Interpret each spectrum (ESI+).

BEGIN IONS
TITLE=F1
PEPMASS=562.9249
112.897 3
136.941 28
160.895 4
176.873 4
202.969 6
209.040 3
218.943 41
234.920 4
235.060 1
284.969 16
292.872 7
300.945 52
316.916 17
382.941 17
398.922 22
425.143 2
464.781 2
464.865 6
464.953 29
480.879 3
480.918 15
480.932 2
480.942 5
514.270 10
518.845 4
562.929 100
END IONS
Reads as inorganic or metal-containing ion. It comes off at 0.5 min.

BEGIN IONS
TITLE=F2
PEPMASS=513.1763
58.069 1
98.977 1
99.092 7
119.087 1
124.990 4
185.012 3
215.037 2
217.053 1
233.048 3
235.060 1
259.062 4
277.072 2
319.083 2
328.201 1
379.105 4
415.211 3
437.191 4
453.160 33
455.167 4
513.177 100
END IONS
Neutral losses: C2H4O2 to 453.160. Small ions: 99.092 C5H11N2+. Formula: undetermined. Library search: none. It comes off at 0.6 min.

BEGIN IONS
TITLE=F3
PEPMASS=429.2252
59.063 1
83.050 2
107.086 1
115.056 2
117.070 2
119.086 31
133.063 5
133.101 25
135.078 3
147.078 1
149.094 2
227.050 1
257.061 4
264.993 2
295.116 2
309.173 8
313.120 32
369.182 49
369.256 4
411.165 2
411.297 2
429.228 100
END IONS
Small ions: 133.101 C10H13+, 119.086 C9H11+. Formula candidates: C26H29N4O2+, score 0.22. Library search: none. It comes off at 0.8 min.

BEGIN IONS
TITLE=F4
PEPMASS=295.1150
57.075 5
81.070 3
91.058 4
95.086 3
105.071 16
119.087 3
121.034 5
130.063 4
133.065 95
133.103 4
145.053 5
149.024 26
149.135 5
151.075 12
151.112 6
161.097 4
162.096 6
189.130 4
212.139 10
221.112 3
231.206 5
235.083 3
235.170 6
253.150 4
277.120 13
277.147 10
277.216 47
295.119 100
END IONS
Likely formula C15H18O6 ([M+H]+, ion C15H19O6+). A better scan would help confirm this. It comes off at 0.6 min.
Peak assignments: 105.071: C8H9+; 133.065: C9H9O+; 149.024: C8H5O3+; 151.075: C9H11O2+; 151.112: C10H15O+; 161.097: C11H13O+; 295.119: precursor

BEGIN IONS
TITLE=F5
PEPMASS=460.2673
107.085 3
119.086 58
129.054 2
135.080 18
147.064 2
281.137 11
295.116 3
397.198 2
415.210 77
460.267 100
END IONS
Ion formula probably C26H38NO6+. It comes off at 0.6 min.
Peak assignments: 119.086: C9H11+; 135.080: C9H11O+; 415.210: C24H31O6+ (loss of C2H7N); 460.267: precursor

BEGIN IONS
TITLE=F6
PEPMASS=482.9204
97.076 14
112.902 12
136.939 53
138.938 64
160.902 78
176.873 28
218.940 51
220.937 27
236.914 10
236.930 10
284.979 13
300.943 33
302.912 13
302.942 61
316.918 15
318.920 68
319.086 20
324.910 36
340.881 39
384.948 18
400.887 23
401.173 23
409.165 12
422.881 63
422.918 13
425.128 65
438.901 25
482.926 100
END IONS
Reads as inorganic or metal-containing ion. A better scan would help confirm this. It comes off at 0.4 min.

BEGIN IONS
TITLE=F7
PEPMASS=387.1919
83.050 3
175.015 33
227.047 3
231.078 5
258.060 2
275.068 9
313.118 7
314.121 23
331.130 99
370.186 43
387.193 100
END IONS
Ion formula probably C21H27N2O5+. A better scan would help confirm this. It comes off at 0.8 min.
Peak assignments: 231.078: C12H11N2O3+; 275.068: C13H11N2O5+; 313.118: C17H17N2O4+ (loss of C4H10O); 331.130: C17H19N2O5+ (loss of C4H8); 387.193: precursor

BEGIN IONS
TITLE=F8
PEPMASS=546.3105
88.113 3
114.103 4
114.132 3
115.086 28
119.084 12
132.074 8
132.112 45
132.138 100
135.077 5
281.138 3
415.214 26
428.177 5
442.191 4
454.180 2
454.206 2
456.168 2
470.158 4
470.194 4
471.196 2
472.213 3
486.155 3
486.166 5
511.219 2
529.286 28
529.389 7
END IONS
Neutral losses: NH3 to 529.286. Small ions: 132.138 C7H18NO+, 132.112 C5H14N3O+, 115.086 C5H11N2O+. Formula: undetermined. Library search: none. It comes off at 0.6 min.

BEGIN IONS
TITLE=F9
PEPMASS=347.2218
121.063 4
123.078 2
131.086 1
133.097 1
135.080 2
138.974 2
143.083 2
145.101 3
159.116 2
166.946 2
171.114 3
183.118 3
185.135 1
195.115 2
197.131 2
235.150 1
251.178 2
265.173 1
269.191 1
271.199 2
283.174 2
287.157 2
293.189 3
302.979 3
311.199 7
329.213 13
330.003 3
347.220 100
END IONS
Composition C21H31O4+; not identified further. It comes off at 0.5 min.

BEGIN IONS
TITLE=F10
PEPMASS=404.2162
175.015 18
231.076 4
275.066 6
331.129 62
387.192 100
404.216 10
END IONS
Reads as metal adduct ion. It comes off at 0.8 min.

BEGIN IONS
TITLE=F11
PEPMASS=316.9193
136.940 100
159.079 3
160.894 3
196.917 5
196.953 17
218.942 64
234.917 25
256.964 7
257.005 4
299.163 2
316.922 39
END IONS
Likely salt cluster ion: C4H9O8PNaK2+. It comes off at 0.5 min.

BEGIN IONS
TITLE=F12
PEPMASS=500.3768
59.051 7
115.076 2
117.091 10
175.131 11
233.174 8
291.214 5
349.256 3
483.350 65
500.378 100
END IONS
Composition C24H54NO9+; not identified further. A better scan would help confirm this. It comes off at 0.5 min.

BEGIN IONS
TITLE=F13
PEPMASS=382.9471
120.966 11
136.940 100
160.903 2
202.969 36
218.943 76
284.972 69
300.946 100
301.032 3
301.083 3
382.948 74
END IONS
Reads as inorganic or metal-containing ion. It comes off at 0.4 min.

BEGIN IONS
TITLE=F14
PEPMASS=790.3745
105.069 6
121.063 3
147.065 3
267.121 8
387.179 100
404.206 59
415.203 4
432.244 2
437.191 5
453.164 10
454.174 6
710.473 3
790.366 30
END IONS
Ion formula probably C44H56NO12+. Another ion of the same compound would help confirm this. It comes off at 0.5 min.
Peak assignments: 105.069: C8H9+; 387.179: C22H27O6+; 404.206: C22H30NO6+; 454.174: C21H28NO10+

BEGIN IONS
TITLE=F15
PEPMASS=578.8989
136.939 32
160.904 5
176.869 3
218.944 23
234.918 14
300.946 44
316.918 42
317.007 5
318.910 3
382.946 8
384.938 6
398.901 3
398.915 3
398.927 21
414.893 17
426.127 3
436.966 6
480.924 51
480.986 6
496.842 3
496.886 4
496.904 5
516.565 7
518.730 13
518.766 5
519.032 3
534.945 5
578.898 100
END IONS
Reads as inorganic or metal-containing ion. It comes off at 0.5 min.

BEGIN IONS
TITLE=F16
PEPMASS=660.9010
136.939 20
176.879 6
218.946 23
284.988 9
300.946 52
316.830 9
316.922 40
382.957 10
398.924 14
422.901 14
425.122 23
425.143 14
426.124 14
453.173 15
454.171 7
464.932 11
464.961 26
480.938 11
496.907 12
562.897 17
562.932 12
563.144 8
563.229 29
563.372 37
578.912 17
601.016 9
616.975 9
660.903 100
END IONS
Reads as inorganic or metal-containing ion. A better scan would help confirm this. It comes off at 0.5 min.

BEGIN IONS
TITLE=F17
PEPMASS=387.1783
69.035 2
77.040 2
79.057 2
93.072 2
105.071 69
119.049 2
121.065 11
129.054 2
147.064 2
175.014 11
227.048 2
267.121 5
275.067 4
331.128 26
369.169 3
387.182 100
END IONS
Tentatively Cc1ccc(C2OC3COC(c4ccc(C)cc4)OC3C(C(O)CO)O2)cc1 (C22H26O6, [M+H]+). It comes off at 0.6 min.
Peak assignments: 105.071: C8H9+; 121.065: C8H9O+; 369.169: C22H25O5+ (loss of H2O); 387.182: precursor
Chance of each structure for C22H26O6 [M+H]+: Cc1ccc(C2OC3COC(c4ccc(C)cc4)OC3C(C(O)CO)O2)cc1 (0.51); Cc1ccc(C2OCC(C(O)C(O)C3COC(c4ccc(C)cc4)O3)O2)cc1 (0.05); other (0.44)

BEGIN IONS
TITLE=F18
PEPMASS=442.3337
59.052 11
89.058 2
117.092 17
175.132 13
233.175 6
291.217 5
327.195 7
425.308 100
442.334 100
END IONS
Formula candidates: C25H48NO3S+, score 0.37. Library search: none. It comes off at 0.5 min.

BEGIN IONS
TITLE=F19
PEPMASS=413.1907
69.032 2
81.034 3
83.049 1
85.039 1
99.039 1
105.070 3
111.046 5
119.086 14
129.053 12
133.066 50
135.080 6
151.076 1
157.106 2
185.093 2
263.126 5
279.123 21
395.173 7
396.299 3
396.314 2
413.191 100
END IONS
Small ions: 119.086 C9H11+, 105.070 C8H9+. Formula: undetermined. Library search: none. It comes off at 0.7 min.

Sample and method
Species: Rattus norvegicus
Sex: Female
Material: plasma
Time: 106 week of age
Strain: low responder to training (LRT)
Method: RP LC-QTOF
Treatment: untrained control
Project: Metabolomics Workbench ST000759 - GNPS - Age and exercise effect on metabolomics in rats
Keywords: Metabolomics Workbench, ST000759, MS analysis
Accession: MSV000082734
